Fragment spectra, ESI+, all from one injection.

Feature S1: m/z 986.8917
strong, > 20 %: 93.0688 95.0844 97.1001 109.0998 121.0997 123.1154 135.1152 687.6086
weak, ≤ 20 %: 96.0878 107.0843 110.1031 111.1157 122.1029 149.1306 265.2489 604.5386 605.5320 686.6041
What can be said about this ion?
No annotation. It comes off at 72.4 min.

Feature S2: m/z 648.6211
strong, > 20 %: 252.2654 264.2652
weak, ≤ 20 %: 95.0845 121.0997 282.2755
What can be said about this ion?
Reads as inorganic or metal-containing ion. This scan alone may not settle the call. (p = 0.77). It comes off at 64.9 min.

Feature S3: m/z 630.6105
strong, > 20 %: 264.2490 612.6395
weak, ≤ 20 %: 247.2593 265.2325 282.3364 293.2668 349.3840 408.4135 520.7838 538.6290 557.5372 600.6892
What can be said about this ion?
Reads as inorganic or metal-containing ion. This scan alone may not settle the call. (p = 0.77). It comes off at 63.8 min.

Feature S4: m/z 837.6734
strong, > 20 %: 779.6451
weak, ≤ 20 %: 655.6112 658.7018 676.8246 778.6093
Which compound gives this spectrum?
Best ion formula, uncertain: C50H94O7P+. Another ion of the same compound would help confirm this. Some main peaks are unassigned, so the spectrum may be mixed. It comes off at 64.3 min.

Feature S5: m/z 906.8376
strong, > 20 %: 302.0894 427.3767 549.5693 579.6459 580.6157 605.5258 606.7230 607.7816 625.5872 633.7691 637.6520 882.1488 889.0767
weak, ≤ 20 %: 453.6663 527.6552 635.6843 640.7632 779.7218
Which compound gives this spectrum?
Best ion formula, uncertain: C57H110NO6+. The selected precursor is its M+2 isotope peak. It comes off at 72.7 min.

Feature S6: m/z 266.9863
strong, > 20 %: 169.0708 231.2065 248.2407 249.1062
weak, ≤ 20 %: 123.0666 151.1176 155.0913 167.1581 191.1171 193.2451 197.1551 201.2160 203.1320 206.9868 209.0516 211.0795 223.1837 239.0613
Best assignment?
Reads as inorganic or metal-containing ion. This scan alone may not settle the call. (p = 0.78). It comes off at 67.9 min.

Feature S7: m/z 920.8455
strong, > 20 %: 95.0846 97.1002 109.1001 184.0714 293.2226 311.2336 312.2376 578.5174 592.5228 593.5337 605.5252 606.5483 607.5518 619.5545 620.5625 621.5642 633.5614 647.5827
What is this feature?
Low-mass fragments fit 95.0846 C7H11+. It comes off at 72.1 min.

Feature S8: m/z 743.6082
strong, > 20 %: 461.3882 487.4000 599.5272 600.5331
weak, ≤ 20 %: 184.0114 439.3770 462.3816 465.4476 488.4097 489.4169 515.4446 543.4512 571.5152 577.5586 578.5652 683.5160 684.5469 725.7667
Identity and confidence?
Formula candidates: C42H84N2O6P+ (score 0.14, explains 91%). It comes off at 67.6 min.

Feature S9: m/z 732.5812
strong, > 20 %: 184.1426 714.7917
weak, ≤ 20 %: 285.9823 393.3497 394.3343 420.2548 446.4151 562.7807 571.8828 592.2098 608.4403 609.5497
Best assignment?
Best ion formula, uncertain: C41H81NO7P+. The selected precursor is its M+2 isotope peak. It comes off at 61.7 min.

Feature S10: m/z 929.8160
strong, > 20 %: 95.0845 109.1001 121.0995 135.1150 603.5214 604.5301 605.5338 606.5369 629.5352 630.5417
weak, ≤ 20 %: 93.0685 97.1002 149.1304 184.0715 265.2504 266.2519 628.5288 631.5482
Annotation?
Unknown. It comes off at 70.7 min.

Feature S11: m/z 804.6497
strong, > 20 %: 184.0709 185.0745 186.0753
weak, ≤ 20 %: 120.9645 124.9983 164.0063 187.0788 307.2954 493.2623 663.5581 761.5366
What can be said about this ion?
The ion is C45H91NO8P+. It comes off at 62.7 min.

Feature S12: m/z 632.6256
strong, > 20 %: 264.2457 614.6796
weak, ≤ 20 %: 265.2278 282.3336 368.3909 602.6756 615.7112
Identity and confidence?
Best ion formula, uncertain: C42H80NO2+. The selected precursor is its M+2 isotope peak. It comes off at 62.5 min.

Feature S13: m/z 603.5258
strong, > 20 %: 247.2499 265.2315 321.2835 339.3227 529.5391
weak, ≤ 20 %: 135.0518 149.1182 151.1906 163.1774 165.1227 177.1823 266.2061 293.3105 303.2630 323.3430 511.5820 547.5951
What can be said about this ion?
Best ion formula, uncertain: C39H69O4+. The selected precursor is its M+2 isotope peak. It comes off at 70.4 min.

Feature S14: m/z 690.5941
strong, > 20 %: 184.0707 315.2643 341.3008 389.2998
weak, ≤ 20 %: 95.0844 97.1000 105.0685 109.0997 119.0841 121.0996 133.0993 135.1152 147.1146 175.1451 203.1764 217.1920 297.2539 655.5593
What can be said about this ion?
Reads as inorganic or metal-containing ion. This scan alone may not settle the call. (p = 0.78). It comes off at 63.3 min.

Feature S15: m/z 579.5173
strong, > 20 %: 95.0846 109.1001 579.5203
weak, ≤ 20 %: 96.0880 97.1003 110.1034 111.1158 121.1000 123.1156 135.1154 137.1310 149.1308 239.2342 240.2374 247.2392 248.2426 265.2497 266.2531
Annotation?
Low-mass fragments fit 95.0846 C7H11+. It comes off at 71.2 min.

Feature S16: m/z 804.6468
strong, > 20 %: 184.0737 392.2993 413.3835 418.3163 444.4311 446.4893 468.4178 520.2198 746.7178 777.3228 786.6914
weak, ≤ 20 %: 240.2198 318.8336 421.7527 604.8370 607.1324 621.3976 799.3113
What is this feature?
Best ion formula, uncertain: C45H91NO8P+. It comes off at 59.9 min.

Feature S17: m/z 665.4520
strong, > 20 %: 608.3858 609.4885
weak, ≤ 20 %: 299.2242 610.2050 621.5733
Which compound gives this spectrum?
Best ion formula, uncertain: C42H64O4P+. The selected precursor is its M+2 isotope peak. It comes off at 59.1 min.

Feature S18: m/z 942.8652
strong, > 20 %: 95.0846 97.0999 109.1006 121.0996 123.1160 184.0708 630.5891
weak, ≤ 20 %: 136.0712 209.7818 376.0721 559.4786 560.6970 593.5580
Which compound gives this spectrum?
Low-mass fragments fit 123.1160 C9H15+, 109.1006 C8H13+. It comes off at 72.6 min.

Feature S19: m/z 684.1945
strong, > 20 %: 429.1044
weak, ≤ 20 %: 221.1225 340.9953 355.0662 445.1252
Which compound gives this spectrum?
Reads as siloxane background ion. This scan alone may not settle the call. (p = 0.93). It comes off at 61.4 min.

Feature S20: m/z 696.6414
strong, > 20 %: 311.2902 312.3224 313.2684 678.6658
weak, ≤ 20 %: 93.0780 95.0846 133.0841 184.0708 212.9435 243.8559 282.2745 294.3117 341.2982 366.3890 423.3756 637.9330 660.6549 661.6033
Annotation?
Precursor loses H2O + NH3 to 661.6033. Low-mass fragments fit 95.0846 C7H11+. It comes off at 66.7 min.

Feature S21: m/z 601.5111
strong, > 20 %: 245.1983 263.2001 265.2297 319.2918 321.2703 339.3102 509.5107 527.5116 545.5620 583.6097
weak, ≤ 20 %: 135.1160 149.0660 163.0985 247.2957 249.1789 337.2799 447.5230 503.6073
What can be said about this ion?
Precursor loses C2H2O3 to 527.5116. Low-mass fragments fit 135.1160 C10H15+. It comes off at 70.6 min.

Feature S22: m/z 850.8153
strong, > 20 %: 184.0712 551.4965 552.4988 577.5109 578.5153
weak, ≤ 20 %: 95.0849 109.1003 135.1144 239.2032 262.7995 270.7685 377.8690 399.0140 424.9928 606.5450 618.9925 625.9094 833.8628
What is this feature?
Low-mass fragments fit 109.1003 C8H13+, 95.0849 C7H11+. It comes off at 72.5 min.

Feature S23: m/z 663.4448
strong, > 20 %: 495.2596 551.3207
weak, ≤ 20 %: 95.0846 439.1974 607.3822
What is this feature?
Precursor loses C4H8 to 607.3822. Formula candidates: C38H63O9+ (score 0.20, explains 74%). It comes off at 65.9 min.

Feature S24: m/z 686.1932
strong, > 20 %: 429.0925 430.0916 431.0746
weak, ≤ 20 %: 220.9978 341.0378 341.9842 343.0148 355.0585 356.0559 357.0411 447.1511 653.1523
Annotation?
Best ion formula, uncertain: C29H36NO18+. This scan alone may not settle the call. (p = 0.80). It comes off at 61.4 min.
Peak assignments: 430.0916 C21H18O10+•; 429.0925 C17H19NO12+•; 343.0148 C9H11O14+

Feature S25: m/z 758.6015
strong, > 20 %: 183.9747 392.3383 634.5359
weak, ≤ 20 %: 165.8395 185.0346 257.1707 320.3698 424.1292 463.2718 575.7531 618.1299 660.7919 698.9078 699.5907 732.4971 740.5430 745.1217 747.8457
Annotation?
Best ion formula, uncertain: C43H85NO7P+. This scan alone may not settle the call. It comes off at 63.1 min.

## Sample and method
Species: Homo sapiens
Acquired on: LTQ Orbitrap Velos
Preparation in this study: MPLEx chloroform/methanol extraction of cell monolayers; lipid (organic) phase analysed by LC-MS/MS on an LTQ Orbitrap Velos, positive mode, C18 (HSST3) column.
Sample: strain: Calu-3; treatment: mock infection; extract: MPLEx chloroform/methanol, organic phase (lipids); method: lipidomics LC-MS/MS, positive mode, C18 column, LTQ Orbitrap Velos; time: 48 h; material: cultured lung cells, lipid extract
Data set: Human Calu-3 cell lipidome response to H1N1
